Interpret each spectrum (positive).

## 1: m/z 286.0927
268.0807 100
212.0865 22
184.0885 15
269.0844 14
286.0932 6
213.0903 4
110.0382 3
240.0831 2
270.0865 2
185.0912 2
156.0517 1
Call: Mass differences fit H2O to 268.0807. Candidate ion formulas, none certain: C12H16NO7+ 0.88. The first would be C12H15NO7 as [M+H]+. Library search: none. Eluted at 244 s.

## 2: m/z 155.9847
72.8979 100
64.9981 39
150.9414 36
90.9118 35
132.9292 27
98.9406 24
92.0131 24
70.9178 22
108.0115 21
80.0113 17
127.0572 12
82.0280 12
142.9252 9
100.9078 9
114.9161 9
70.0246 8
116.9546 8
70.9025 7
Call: Reads as inorganic or metal-containing ion. Estimated probability 0.80. Eluted at 152 s.

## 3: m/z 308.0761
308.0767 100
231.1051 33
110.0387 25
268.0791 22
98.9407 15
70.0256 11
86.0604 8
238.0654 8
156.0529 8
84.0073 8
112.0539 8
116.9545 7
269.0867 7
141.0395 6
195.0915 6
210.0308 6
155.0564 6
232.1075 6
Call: No confident formula. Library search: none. Eluted at 243 s.

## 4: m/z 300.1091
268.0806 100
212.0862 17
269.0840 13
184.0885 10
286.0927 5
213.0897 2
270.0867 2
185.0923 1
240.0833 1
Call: Candidate ion formulas, none certain: C13H18NO7+ 0.42. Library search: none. Eluted at 247 s.

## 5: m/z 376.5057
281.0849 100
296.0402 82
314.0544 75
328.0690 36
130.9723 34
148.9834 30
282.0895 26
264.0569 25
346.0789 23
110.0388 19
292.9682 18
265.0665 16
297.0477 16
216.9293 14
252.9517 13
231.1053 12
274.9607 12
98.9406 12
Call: Reads as inorganic or metal-containing ion. This scan alone may not settle the call. Estimated probability 0.58. Eluted at 216 s.

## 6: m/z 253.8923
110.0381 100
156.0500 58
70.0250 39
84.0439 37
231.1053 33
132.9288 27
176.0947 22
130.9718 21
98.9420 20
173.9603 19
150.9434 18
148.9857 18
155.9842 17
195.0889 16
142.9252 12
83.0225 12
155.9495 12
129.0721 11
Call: No confident formula. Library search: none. Eluted at 171 s.

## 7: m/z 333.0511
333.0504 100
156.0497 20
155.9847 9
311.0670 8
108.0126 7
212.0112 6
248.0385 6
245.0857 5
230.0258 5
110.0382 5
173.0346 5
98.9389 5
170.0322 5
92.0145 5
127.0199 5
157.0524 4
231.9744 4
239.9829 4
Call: Reads as inorganic or metal-containing ion. This scan alone may not settle the call. Estimated probability 0.73. Eluted at 198 s.

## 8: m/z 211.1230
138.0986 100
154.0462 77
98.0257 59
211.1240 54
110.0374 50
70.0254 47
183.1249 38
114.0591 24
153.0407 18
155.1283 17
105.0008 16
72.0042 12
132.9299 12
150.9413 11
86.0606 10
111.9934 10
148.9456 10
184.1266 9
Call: No confident formula. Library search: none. Eluted at 194 s.

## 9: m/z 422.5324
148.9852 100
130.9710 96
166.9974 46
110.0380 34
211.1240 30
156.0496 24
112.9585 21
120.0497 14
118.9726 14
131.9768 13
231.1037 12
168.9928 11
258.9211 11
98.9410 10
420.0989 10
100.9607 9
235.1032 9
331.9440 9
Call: Reads as inorganic or metal-containing ion. Estimated probability 0.80. Eluted at 182 s.

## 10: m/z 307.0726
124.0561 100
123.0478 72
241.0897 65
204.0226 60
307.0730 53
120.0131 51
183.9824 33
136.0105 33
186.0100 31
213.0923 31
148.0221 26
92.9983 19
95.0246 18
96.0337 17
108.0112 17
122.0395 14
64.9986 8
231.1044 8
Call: Candidate ion formulas, none certain: C15H13F2N2OS+ 0.67. The first would be C15H12F2N2OS as [M+H]+. Under C15H13F2N2OS+: main product ions: 122.0395 C7H5FN+, 95.0246 C4H3N2O+. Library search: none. Eluted at 151 s.

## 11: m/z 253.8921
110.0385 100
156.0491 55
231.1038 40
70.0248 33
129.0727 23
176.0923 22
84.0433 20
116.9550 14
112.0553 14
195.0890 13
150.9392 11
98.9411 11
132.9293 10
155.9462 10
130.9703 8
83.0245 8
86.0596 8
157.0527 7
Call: No confident formula. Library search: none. Eluted at 210 s.

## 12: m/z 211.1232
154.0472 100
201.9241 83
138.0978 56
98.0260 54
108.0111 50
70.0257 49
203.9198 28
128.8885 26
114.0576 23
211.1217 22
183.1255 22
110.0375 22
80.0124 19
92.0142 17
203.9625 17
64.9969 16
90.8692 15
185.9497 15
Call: No confident formula. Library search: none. Eluted at 162 s.

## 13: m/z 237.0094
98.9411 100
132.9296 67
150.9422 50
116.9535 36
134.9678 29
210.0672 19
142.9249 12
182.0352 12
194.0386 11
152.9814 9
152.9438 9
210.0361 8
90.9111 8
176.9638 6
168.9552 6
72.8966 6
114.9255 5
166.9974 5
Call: Reads as inorganic or metal-containing ion. Estimated probability 0.80. Eluted at 131 s.

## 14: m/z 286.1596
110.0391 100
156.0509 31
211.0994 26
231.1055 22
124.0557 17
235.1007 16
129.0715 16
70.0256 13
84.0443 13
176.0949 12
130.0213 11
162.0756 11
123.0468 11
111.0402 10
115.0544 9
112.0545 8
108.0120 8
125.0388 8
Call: No confident formula. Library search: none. Eluted at 205 s.

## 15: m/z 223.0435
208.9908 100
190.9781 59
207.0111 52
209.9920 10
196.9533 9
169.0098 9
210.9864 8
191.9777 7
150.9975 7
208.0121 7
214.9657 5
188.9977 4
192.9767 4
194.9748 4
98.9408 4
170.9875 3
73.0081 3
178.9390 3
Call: Reads as inorganic or metal-containing ion. This scan alone may not settle the call. Estimated probability 0.78. Eluted at 238 s.

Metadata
Instrument: impact HD
Run type: pooled QC
Study: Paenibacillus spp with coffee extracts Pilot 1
